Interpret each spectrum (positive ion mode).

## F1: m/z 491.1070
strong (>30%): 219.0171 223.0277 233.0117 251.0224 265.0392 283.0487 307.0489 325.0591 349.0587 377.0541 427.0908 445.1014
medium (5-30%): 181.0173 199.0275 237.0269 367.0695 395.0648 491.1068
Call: Likely metal adduct ion. (p = 0.52). tR 171 s.

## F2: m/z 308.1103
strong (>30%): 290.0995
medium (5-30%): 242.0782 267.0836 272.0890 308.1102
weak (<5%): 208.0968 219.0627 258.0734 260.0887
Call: Likely calcium adduct ion: CaC7H23N3O6Na+. (p = 0.51). tR 173 s.

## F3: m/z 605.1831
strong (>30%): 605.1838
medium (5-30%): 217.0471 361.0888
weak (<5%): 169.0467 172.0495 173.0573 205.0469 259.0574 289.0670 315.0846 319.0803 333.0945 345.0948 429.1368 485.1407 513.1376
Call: C27H34NaO14+; most likely C27H34O14 as [M+Na]+. No structure assigned. (p = 0.72). tR 174 s.
Fragment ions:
605.1838 C27H34NaO14+ precursor
513.1376 C24H26NaO11+
429.1368 C17H26NaO11+
345.0948 C16H18NaO7+
259.0574 C12H12NaO5+
217.0471 C10H10NaO4+
205.0469 C9H10NaO4+
173.0573 C9H10NaO2+

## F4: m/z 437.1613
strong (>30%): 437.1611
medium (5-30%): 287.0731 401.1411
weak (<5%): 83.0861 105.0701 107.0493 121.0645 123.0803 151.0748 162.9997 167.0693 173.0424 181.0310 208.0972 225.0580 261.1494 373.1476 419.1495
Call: Precursor loses 2 H2O to 401.1411. By mass alone: 123.0803 C8H11O+, 107.0493 C7H7O+, 105.0701 C8H9+, 83.0861 C6H11+. tR 174 s.

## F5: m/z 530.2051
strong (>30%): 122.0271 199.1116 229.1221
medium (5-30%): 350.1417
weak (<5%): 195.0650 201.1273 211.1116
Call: C24H36NO10S+; most likely C24H35NO10S as [M+H]+. No structure assigned. Likely class: Organooxygen compounds. (p = 0.86). tR 175 s.
Fragment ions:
229.1221 C15H17O2+
199.1116 C14H15O+
122.0271 C3H8NO2S+

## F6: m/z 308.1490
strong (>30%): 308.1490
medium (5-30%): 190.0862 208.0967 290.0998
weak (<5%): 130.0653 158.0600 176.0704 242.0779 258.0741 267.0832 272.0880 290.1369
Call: Tentative composition C16H22NO5+. (p = 0.50). tR 176 s.
Fragment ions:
308.1490 C16H22NO5+ precursor
208.0967 C11H14NO3+
190.0862 C11H12NO2+
158.0600 C10H8NO+
Ranked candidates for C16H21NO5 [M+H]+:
CC=C(C)C(=O)OCC1=CCC2C(C(=O)OC)=CNC(O)C12 (in silico): 0.10
other: 0.90

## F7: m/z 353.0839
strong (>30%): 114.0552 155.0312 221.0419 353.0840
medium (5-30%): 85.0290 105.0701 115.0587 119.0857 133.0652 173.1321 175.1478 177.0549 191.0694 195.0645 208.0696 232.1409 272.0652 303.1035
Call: The ion is C14H18NaO9+. A better scan would help confirm this. tR 177 s.

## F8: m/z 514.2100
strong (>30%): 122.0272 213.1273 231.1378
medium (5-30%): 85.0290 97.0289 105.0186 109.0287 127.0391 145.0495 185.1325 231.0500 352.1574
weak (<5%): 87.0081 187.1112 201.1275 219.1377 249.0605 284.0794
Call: C24H36NO9S+; most likely C24H35NO9S as [M+H]+. No structure assigned. A better scan would help confirm this. (p = 0.80). tR 177 s.
Fragment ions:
231.1378 C15H19O2+
231.0500 C9H11O7+
213.1273 C15H17O+
201.1275 C14H17O+
185.1325 C14H17+
145.0495 C6H9O4+
127.0391 C6H7O3+
122.0272 C3H8NO2S+
109.0287 C6H5O2+
105.0186 C3H5O4+
97.0289 C5H5O2+
87.0081 C3H3O3+
85.0290 C4H5O2+

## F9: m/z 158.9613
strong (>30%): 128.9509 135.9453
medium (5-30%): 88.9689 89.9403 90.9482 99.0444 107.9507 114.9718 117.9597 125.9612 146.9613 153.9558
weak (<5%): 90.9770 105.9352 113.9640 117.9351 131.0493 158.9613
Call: Likely inorganic or metal-containing ion. (p = 0.80). tR 178 s.

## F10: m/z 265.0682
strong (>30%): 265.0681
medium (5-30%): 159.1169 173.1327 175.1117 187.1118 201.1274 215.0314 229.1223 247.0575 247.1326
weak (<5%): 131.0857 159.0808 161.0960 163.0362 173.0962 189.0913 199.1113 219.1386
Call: The ion is C11H14NaO6+. A better scan would help confirm this. tR 178 s.

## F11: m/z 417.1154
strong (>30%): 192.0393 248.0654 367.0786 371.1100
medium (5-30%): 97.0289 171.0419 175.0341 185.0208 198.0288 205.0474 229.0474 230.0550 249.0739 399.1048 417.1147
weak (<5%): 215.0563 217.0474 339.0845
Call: C19H22NaO9+; most likely C19H22O9 as [M+Na]+. No structure assigned. (p = 0.86). tR 184 s.
Fragment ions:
417.1147 C19H22NaO9+ precursor
399.1048 C19H20NaO8+
371.1100 C18H20NaO7+
339.0845 C17H16NaO6+
249.0739 C11H14NaO5+
248.0654 C11H13NaO5+•
230.0550 C11H11NaO4+•
229.0474 C11H10NaO4+
217.0474 C10H10NaO4+
215.0563 C9H11O6+
205.0474 C9H10NaO4+
198.0288 C10H7NaO3+•
192.0393 C8H9NaO4+•
185.0208 C9H6NaO3+
171.0419 C9H8NaO2+
97.0289 C5H5O2+

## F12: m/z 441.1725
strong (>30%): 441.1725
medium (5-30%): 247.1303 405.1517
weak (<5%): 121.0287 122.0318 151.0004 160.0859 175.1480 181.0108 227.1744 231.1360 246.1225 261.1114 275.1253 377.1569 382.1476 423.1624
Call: Tentative composition C19H30NaO10+. (p = 0.66). tR 185 s.
Fragment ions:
441.1725 C19H30NaO10+ precursor
423.1624 C19H28NaO9+
247.1303 C13H20NaO3+
231.1360 C13H20NaO2+
175.1480 C13H19+
151.0004 C5H4NaO4+
121.0287 C7H5O2+
Ranked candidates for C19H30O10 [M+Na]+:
O=C(O)CCCCCCCCC1OC(O)CC1C1(O)C(=O)OC2C(O)COC21O: 0.24
other: 0.76

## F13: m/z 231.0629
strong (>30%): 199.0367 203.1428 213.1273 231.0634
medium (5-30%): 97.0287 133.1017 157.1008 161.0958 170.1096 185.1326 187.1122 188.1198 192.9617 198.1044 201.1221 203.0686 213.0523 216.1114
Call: C11H12NaO4+; most likely C11H12O4 as [M+Na]+. No structure assigned. tR 186 s.

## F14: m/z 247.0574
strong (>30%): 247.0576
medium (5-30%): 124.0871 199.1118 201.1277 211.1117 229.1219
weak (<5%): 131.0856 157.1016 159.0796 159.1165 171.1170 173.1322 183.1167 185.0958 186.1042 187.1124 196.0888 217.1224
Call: The ion is C11H12NaO5+. A better scan would help confirm this. tR 186 s.

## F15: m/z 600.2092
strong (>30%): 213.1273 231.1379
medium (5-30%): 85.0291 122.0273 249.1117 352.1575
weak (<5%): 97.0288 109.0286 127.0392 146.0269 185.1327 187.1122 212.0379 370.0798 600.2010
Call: Tentative composition C27H38NO12S+. (p = 0.53). tR 188 s.
Fragment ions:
352.1575 C18H26NO4S+
231.1379 C15H19O2+
213.1273 C15H17O+
185.1327 C14H17+
127.0392 C6H7O3+
122.0273 C3H8NO2S+
85.0291 C4H5O2+

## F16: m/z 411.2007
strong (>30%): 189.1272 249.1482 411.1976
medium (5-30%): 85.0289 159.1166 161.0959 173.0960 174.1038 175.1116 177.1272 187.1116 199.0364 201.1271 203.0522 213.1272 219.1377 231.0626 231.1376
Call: C21H31O8+; most likely C21H30O8 as [M+H]+. No structure assigned. (p = 0.77). tR 189 s.
Fragment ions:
411.1976 C21H31O8+ precursor
249.1482 C15H21O3+
231.1376 C15H19O2+
219.1377 C14H19O2+
213.1272 C15H17O+
201.1271 C14H17O+
189.1272 C13H17O+
187.1116 C13H15O+
177.1272 C12H17O+
175.1116 C12H15O+
174.1038 C12H14O+•
173.0960 C12H13O+
161.0959 C11H13O+
159.1166 C12H15+
85.0289 C4H5O2+

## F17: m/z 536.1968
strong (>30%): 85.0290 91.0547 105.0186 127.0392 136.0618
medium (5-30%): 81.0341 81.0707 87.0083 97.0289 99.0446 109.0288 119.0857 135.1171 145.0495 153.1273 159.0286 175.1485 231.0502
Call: C22H34NO14+; most likely C22H30O14 as [M+NH4]+. No structure assigned. (p = 0.96). tR 190 s.
Fragment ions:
231.0502 C9H11O7+
175.1485 C13H19+
159.0286 C6H7O5+
153.1273 C10H17O+
145.0495 C6H9O4+
135.1171 C10H15+
127.0392 C6H7O3+
119.0857 C9H11+
109.0288 C6H5O2+
105.0186 C3H5O4+
99.0446 C5H7O2+
97.0289 C5H5O2+
91.0547 C7H7+
87.0083 C3H3O3+
85.0290 C4H5O2+
81.0707 C6H9+
81.0341 C5H5O+

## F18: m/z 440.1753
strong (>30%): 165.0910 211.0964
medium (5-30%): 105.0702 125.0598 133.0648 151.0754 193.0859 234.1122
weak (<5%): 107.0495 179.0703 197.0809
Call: C17H30NO12+; most likely C17H26O12 as [M+NH4]+. No structure assigned. (p = 0.87). tR 192 s.
Fragment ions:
234.1122 C13H16NO3+
211.0964 C11H15O4+
197.0809 C10H13O4+
193.0859 C11H13O3+
165.0910 C10H13O2+
151.0754 C9H11O2+
133.0648 C9H9O+
125.0598 C7H9O2+
105.0702 C8H9+

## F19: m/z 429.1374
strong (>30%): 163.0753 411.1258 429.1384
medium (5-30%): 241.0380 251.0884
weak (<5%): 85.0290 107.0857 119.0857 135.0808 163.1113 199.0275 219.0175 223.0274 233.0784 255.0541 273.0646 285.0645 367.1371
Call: The ion is C17H26NaO11+. A better scan would help confirm this. tR 193 s.

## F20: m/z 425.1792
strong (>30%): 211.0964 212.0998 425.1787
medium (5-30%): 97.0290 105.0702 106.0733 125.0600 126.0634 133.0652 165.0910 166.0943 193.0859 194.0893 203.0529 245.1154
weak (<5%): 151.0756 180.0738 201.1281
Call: Tentative composition C19H30NaO9+. A better scan would help confirm this. tR 194 s.

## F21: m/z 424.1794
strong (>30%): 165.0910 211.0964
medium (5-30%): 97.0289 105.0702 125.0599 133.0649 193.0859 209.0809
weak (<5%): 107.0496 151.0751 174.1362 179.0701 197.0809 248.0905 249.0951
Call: Tentative composition C17H30NO11+. (p = 0.61). tR 194 s.
Fragment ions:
211.0964 C11H15O4+
209.0809 C11H13O4+
193.0859 C11H13O3+
165.0910 C10H13O2+
151.0751 C9H11O2+
133.0649 C9H9O+
125.0599 C7H9O2+
105.0702 C8H9+
97.0289 C5H5O2+

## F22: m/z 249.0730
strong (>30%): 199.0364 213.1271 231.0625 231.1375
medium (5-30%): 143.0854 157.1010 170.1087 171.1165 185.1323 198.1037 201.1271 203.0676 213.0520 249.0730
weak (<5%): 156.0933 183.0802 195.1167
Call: The ion is C11H14NaO5+. A better scan would help confirm this. Much of the strong signal is not assigned to this ion. tR 195 s.

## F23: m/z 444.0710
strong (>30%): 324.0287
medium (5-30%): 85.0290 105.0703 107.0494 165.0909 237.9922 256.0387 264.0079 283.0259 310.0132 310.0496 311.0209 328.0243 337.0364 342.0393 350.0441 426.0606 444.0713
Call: Likely iron adduct ion: FeC17H24O10+. (p = 0.55). tR 195 s.

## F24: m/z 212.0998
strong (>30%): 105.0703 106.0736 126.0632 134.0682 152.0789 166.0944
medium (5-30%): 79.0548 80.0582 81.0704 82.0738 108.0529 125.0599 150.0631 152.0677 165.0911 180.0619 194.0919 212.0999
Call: The ion is C11H15O4+. The selected precursor is its M+1 isotope peak. tR 196 s.

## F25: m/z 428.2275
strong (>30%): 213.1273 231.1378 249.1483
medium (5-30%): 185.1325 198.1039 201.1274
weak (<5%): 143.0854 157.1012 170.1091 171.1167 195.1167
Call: [M+NH4]+ of C21H30O8; a weak lead is Pteroside D, Cc1cc2c(c(C)c1CCOC1OC(CO)C(O)C(O)C1O)C(=O)C(C)(C)C2O or something close to it. (p = 0.50). tR 196 s.
Fragment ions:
249.1483 C15H21O3+
231.1378 C15H19O2+
213.1273 C15H17O+
201.1274 C14H17O+
198.1039 C14H14O+•
185.1325 C14H17+
157.1012 C12H13+
Ranked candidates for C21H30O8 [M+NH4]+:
Pteroside D, Cc1cc2c(c(C)c1CCOC1OC(CO)C(O)C(O)C1O)C(=O)C(C)(C)C2O: 0.31
Pteroside A, Cc1cc2c(c(C)c1CCOC1OC(CO)C(O)C(O)C1O)C(=O)C(C)(CO)C2: 0.24
Cc1cc2c(c(CO)c1CCOC1OC(CO)C(O)C(O)C1O)C(=O)C(C)C2C: 0.04
other: 0.41

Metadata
Species: Stachytarpheta cayennensis
MS platform: Q Exactive
Run details: material: plant; extract: methanol-water (4:1); latitude and longitude as deposited: 21.63 N, 158.04 W; method: C18 reverse phase, positive mode, Q Exactive
Study: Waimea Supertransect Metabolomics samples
